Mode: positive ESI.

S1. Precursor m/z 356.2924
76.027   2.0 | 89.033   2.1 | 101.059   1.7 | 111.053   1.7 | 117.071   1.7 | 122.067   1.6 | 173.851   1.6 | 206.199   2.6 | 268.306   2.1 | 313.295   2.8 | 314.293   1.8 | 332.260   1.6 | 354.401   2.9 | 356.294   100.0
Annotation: Tentative composition C22H39NNaO+. This ion alone may not settle the call. tR 7.7 min.

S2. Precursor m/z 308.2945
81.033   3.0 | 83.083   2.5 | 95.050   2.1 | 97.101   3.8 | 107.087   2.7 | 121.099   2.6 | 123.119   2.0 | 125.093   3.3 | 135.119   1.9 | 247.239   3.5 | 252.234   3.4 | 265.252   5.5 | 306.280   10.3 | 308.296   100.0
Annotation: Tentative composition C20H38NO+. tR 7.6 min.

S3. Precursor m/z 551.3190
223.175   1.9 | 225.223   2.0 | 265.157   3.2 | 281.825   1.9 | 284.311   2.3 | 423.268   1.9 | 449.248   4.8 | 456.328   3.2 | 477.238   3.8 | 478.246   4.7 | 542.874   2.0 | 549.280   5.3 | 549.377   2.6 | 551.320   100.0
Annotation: Tentative composition C28H48NaO9+. This ion alone may not settle the call. tR 7.5 min.

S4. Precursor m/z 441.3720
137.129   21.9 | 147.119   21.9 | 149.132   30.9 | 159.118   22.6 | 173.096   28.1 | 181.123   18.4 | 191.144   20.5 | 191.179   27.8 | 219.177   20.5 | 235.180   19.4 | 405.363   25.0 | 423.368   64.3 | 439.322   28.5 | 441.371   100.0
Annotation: Tentative composition C30H49O2+. tR 7.5 min.

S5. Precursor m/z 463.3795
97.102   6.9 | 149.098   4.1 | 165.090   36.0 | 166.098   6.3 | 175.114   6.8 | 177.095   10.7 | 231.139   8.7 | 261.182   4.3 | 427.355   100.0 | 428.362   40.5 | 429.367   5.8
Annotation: Tentative composition C29H51O4+. A better scan would help confirm this. tR 7.4 min.

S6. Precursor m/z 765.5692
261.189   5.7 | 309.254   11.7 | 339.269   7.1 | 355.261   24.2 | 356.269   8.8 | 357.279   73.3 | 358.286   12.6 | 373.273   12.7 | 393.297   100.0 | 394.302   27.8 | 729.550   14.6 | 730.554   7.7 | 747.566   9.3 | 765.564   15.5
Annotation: The ion is C48H77O7+. A better scan would help confirm this. tR 7.7 min.

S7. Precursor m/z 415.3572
123.082   5.4 | 151.076   100.0 <C9H11O2+> | 152.078   12.5 | 177.091   4.8 <C11H13O2+> | 191.106   24.0 <C12H15O2+> | 413.328   4.1
Annotation: Tentative composition C28H47O2+. A better scan would help confirm this. tR 7.8 min.
Possible structures for C28H46O2 [M+H]+ (probability): CC(C)=CCCC(C)CCCC(C)CCCC1(C)CCc2cc(O)c(C)c(C)c2O1 5%; CC(C)=CCCC(C)CCCC(C)CCCC1(C)CCc2c(C)c(O)cc(C)c2O1 3%; CC(=CCCC1(C)CCc2cc(O)c(C)c(C)c2O1)CCCC(C)CCCC(C)C 3%; CC(=CCCC(C)CCCC1(C)CCc2c(C)c(O)cc(C)c2O1)CCCC(C)C 3%; CC(=CCCC(C)CCCC1(C)CCc2cc(O)c(C)c(C)c2O1)CCCC(C)C 3%; other 83%

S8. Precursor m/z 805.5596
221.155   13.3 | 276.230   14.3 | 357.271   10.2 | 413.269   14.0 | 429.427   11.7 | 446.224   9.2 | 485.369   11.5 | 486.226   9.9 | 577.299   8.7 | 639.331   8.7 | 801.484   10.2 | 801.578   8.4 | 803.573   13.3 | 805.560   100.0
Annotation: Tentative composition C48H78NaO8+. This ion alone may not settle the call. tR 7.4 min.

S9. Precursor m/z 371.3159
81.073   10.4 | 83.086   24.4 <C6H11+> | 85.102   16.0 | 89.059   25.4 | 107.086   11.2 <C8H11+> | 127.148   16.6 <C9H19+> | 135.114   11.5 | 149.134   13.5 | 167.144   10.7 <C11H19O+> | 199.167   10.0 | 247.243   42.0 | 248.249   10.0 | 265.254   100.0 <C18H33O+> | 283.263   42.0 <C18H35O2+ (C4H8O2 lost)>
Annotation: Tentative composition C22H43O4+. A better scan would help confirm this. tR 7.8 min.

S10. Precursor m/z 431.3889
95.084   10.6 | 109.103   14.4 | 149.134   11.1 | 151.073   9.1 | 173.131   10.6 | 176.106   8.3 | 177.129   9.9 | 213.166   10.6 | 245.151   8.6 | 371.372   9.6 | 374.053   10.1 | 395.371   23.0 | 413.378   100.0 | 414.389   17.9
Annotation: Tentative composition C29H51O2+. tR 7.8 min.

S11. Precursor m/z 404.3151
95.083   10.7 | 111.117   6.9 <C8H15+> | 120.081   58.3 <C8H10N+> | 121.101   8.3 <C9H13+> | 124.037   6.2 | 151.076   6.9 <C9H11O2+> | 166.086   100.0 <C9H12NO2+> | 185.086   7.2 | 222.049   6.0 | 247.240   5.8 | 386.305   7.9 <C25H40NO2+ (H2O lost)> | 393.741   7.2 | 402.333   5.8 | 404.312   25.2 <C25H42NO3+ (precursor)>
Annotation: Likely Phe-C16:0, CCCCCCCCCCCCCCCC(=O)NC(Cc1ccccc1)C(=O)O or a close isomer (C25H41NO3, [M+H]+). Likely class: Carboxylic acids and derivatives. tR 7.5 min.
Possible structures for C25H41NO3 [M+H]+ (probability): Phe-C16:0, CCCCCCCCCCCCCCCC(=O)NC(Cc1ccccc1)C(=O)O 42%; other 58%

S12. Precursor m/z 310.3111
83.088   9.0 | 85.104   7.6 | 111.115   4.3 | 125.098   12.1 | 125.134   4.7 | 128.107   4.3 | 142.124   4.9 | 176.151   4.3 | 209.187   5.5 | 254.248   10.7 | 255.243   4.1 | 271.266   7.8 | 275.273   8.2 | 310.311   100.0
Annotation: The ion is C20H40NO+. A better scan would help confirm this. tR 7.8 min.

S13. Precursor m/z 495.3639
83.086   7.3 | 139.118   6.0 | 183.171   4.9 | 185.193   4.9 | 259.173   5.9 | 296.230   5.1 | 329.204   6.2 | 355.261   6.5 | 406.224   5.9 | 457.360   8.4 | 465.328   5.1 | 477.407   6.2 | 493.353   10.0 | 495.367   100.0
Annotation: Tentative composition C27H52NaO6+. This ion alone may not settle the call. tR 7.7 min.

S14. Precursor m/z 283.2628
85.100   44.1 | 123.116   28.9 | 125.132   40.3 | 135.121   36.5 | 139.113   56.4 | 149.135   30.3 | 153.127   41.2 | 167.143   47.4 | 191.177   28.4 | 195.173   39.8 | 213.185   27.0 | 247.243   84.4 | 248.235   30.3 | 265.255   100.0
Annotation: The ion is C18H35O2+. tR 7.7 min.

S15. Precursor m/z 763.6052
337.110   14.0 | 355.264   7.7 <C24H35O2+> | 357.283   24.1 | 358.294   7.0 | 393.298   100.0 <C22H42NaO4+> | 394.306   10.9 | 395.294   7.0 | 411.365   7.7 | 449.326   13.8 | 450.330   13.0 | 729.529   11.4 | 731.571   9.1 | 747.547   12.7 | 761.461   9.7
Annotation: The ion is C44H84NaO8+. A better scan would help confirm this. tR 7.8 min.

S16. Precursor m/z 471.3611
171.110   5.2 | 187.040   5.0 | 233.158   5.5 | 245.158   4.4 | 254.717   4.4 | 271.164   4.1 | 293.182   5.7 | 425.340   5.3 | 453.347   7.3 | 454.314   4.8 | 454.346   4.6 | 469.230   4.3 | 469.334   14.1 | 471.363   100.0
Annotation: Unassigned. tR 7.6 min.

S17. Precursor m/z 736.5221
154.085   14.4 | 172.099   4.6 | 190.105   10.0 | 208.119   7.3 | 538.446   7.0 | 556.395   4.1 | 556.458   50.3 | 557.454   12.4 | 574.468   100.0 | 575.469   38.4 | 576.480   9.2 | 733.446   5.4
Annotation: Mass differences fit C6H10O5 to 574.468, C6H12O6 to 556.458. tR 7.4 min.

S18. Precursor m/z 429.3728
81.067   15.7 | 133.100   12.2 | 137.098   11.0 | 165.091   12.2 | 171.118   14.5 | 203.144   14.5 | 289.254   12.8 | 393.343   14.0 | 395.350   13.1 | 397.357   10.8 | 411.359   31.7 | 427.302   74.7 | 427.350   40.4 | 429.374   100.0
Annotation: Tentative composition C29H49O2+. tR 7.4 min.

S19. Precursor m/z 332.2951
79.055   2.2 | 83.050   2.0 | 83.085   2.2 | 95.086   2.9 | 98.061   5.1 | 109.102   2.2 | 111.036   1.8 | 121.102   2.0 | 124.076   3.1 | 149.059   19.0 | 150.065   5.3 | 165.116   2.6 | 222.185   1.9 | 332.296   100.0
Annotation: By mass alone: 124.076 C7H10NO+, 109.102 C8H13+, 95.086 C7H11+, 83.085 C6H11+, 83.050 C5H7O+. tR 7.7 min.

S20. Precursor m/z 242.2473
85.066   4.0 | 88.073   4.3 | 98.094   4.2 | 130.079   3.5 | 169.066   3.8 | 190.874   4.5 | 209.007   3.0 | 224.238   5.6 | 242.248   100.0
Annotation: The ion is C15H32NO+. A better scan would help confirm this. tR 7.5 min.

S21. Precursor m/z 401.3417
137.059   100.0 <C8H9O2+> | 138.062   8.6 | 151.075   6.8 <C9H11O2+> | 163.075   4.8 <C10H11O2+> | 177.094   24.9 | 191.107   8.3 <C12H15O2+> | 381.320   4.4 | 399.316   7.2 | 401.341   18.5 <C27H45O2+ (precursor)>
Annotation: Tentative composition C27H45O2+. A better scan would help confirm this. tR 7.5 min.

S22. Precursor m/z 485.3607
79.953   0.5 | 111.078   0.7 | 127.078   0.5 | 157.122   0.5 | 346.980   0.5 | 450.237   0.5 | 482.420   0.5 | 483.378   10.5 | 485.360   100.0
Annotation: Tentative composition C31H49O4+. A better scan would help confirm this. tR 7.4 min.

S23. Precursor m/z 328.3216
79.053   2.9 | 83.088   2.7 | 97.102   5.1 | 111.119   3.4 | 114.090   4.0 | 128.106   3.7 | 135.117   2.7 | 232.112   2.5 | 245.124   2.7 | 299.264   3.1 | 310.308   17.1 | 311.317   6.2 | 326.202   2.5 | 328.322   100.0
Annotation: The ion is C20H42NO2+. tR 7.8 min.

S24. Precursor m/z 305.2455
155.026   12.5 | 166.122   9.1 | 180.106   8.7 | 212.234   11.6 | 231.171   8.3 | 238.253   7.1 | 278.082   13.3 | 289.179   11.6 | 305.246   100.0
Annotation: The ion is C18H34NaO2+. This ion alone may not settle the call. tR 7.6 min.

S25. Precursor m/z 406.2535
83.087   6.5 <C6H11+> | 137.134   3.9 | 141.163   6.8 <C10H21+> | 147.118   3.9 | 164.080   4.3 | 165.092   11.5 | 179.103   7.7 | 180.108   4.8 | 196.113   43.7 <C14H14N+> | 197.119   5.9 | 283.284   4.3 | 337.105   11.5 | 367.195   4.3 | 406.255   100.0 <C30H32N+ (precursor)>
Annotation: [M+H]+ of C30H31N; a weak lead is diAMS, CC(C)(c1ccccc1)c1ccc(Nc2ccc(C(C)(C)c3ccccc3)cc2)cc1 or something close to it. tR 7.8 min.
Possible structures for C30H31N [M+H]+ (probability): diAMS, CC(C)(c1ccccc1)c1ccc(Nc2ccc(C(C)(C)c3ccccc3)cc2)cc1 43%; other 57%

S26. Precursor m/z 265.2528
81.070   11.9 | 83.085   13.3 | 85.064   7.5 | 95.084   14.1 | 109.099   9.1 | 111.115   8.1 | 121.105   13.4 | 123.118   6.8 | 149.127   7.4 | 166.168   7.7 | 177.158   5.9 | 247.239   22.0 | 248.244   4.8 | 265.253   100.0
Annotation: The ion is C18H33O+. tR 7.7 min.

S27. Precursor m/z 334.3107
81.070   1.7 <C6H9+> | 83.086   0.6 <C6H11+> | 95.085   1.2 <C7H11+> | 97.101   0.6 <C7H13+> | 98.059   0.5 | 109.099   0.7 | 121.101   1.0 <C9H13+> | 137.133   0.6 <C10H17+> | 149.061   0.8 | 166.124   0.6 <C10H16NO+> | 278.248   0.7 <C18H32NO+ (C4H8 lost)> | 332.294   3.9 | 334.311   100.0 <C22H40NO+ (precursor)>
Annotation: Tentative composition C22H40NO+. tR 7.7 min.

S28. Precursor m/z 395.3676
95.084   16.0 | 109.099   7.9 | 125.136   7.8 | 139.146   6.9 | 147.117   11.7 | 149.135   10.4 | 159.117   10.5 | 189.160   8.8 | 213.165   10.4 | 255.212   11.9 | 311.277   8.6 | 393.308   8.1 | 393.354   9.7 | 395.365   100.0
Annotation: By mass alone: 159.117 C12H15+, 147.117 C11H15+. tR 7.8 min.

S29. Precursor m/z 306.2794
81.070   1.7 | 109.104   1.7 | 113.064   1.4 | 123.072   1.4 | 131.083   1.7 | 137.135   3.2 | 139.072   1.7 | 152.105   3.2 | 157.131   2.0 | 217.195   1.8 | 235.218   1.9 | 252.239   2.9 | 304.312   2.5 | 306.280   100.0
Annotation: Tentative composition C20H36NO+. tR 7.6 min.

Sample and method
Organism or sample type: Homo sapiens
Mass spectrometer: maXis
Study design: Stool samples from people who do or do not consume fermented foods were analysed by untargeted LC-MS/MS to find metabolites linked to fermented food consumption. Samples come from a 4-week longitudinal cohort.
Run details: material: feces
Study: Danone fermentation study
Keywords: fecal, fermentation, fermented foods
Accession: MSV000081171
